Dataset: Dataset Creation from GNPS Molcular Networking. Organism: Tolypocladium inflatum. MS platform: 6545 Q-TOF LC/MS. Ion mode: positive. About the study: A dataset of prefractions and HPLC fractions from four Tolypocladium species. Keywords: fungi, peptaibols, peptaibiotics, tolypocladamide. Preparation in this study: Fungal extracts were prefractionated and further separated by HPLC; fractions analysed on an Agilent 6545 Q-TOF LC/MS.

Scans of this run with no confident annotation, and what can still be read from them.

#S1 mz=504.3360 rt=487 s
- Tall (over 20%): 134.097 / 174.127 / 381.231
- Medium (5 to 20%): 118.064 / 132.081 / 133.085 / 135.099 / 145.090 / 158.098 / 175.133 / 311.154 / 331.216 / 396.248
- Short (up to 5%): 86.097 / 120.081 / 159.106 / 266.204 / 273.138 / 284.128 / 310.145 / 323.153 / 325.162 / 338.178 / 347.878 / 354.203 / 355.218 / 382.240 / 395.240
Low-mass fragments fit 174.127 C12H16N+, 134.097 C9H12N+, 132.081 C9H10N+.

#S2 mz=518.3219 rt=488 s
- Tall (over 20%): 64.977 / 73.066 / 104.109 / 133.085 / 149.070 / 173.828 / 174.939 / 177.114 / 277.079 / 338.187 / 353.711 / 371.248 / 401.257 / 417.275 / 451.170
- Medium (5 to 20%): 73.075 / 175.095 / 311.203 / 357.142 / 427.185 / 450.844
Best ion formula, uncertain: C26H49NO7P+. This scan alone may not settle the call. Much of the strong signal is not assigned to this ion.

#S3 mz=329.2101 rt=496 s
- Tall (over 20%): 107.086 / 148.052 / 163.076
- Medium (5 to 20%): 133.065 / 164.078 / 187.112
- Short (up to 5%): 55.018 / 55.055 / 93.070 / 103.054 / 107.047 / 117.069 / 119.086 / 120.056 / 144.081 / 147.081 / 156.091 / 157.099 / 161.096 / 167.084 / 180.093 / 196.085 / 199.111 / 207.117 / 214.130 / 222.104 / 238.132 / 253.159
C21H29O3+; most likely C21H28O3 as [M+H]+. No structure assigned. (p = 0.81).
Assigned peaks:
253.159: C18H21O+
187.112: C13H15O+
163.076: C10H11O2+
148.052: C9H8O2+•
133.065: C9H9O+
117.069: C9H9+
107.086: C8H11+
